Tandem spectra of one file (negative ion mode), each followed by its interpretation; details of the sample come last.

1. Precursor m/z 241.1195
155.0828  83% (C7H11N2O2- loss of C4H6O2), 169.1349  63% (C9H17N2O- loss of C2O3), 241.1202  100% (C11H17N2O4- precursor)
C11H17N2O4-; most likely C11H18N2O4 as [M-H]-. No structure assigned. Likely class: Carboxylic acids and derivatives. Confidence 0.90.

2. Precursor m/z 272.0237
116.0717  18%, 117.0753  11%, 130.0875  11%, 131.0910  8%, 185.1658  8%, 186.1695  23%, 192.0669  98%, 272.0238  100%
Losses from the precursor: SO3 to 192.0669. Formula candidates: C10H10NO6S- (46% of fragment height).

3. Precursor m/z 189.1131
59.0135  100% (C2H3O2-), 129.0922  43% (C7H13O2- loss of C2H4O2), 189.1158  24%
Composition C9H17O4-; not identified further. Confidence 0.99.

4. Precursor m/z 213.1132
151.1128  14% (C10H15O- loss of CH2O3), 169.1235  100% (C10H17O2- loss of CO2), 213.1132  23% (C11H17O4- precursor)
C11H17O4-; most likely C11H18O4 as [M-H]-. No structure assigned. Confidence 1.00.

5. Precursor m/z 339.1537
89.0243  6% (C3H5O3-), 112.9857  18% (C2H2NaO4-), 115.9208  5%, 116.9287  19%, 130.0875  6% (C6H12NO2-), 137.0246  8% (C7H5O3-), 138.0198  23% (C6H4NO3-), 174.9562  22%, 178.0511  6% (C9H8NO3-), 186.1136  100% (C9H16NO3-), 187.1169  10%, 193.0506  16%, 254.1011  7% (C10H17NNaO5- loss of C4H7NO), 257.1508  12% (C12H21N2O4- loss of C2H3NaO2), 261.1344  52% (C12H21O6- loss of C2H3N2Na), 262.1377  7%, 269.1507  6% (C13H21N2O4- loss of CH3NaO2), 271.1664  58% (C13H23N2O4- loss of CHNaO2), 272.0234  12%, 272.1697  8%, 283.1299  5% (C13H19N2O5- loss of CH5NaO), 289.1194  8%
Best ion formula, uncertain: C14H24N2NaO6-. Another ion of the same compound would help confirm this. Confidence 0.78.

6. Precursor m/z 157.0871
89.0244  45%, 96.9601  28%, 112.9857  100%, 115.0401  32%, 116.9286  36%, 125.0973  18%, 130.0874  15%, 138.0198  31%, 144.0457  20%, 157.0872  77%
C8H13O3-; most likely C8H14O3 as [M-H]-. No structure assigned. Some main peaks are unassigned, so the spectrum may be mixed.

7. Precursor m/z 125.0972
97.0660  54% (C6H9O- loss of C2H4), 123.0817  49%, 125.0973  100% (C8H13O- precursor)
Composition C8H13O-; not identified further. May be an in-source fragment. Confidence 1.00.

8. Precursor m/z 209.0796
141.0922  7% (C8H13O2- from *CCCCCCCC(=O)O), 181.0847  7% (C8H14NaO3- loss of CO), 209.0797  100% (C9H14NaO4- precursor)
Likely Azelaic acid, O=C(O)CCCCCCCC(=O)O (C9H16O4, [M+Na-2H]-). Likely class: Fatty Acyls. Another ion of the same compound would help confirm this. Confidence 0.81.

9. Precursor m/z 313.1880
210.1496  100% (C12H20NO2-), 270.1824  64% (C13H24N3O3- loss of HNCO), 313.1885  81% (C14H25N4O4- precursor)
C14H25N4O4-; most likely C14H26N4O4 as [M-H]-. No structure assigned. A better scan would help confirm this. Confidence 0.88.

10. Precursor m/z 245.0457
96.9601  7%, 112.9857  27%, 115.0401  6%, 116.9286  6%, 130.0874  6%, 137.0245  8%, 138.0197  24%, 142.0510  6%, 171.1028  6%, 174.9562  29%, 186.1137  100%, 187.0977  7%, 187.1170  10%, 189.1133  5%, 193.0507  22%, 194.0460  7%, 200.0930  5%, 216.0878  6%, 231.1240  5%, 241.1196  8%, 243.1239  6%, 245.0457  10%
Fragments with one fitting formula: 142.0510 C6H8NO3-.

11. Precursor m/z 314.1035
168.0820  100% (C12H10N-), 270.1137  87% (C16H16NO3- loss of CO2)
C17H16NO5-; most likely C17H17NO5 as [M-H]-. No structure assigned. Confidence 0.97.

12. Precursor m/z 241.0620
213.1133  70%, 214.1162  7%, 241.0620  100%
Composition C13H9N2O3-; not identified further. A better scan would help confirm this.

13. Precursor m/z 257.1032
151.1129  39% (C10H15O-), 169.1236  100% (C10H17O2- loss of C2O4), 213.1135  73% (C11H17O4- loss of CO2)
C12H17O6-; most likely C12H18O6 as [M-H]-. No structure assigned. Confidence 0.99.

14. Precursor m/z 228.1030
186.0925  5% (C12H12NO- loss of C2H2O), 198.0925  26% (C13H12NO- loss of CH2O), 228.1031  100% (C14H14NO2- precursor)
C14H14NO2-; most likely C14H15NO2 as [M-H]-. No structure assigned. Confidence 0.99.

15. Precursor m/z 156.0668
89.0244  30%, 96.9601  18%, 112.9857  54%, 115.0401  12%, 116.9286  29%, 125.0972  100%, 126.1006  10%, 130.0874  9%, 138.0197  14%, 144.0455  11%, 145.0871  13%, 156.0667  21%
Fragments with one fitting formula: 115.0401 C5H7O3-, 89.0244 C3H5O3-.
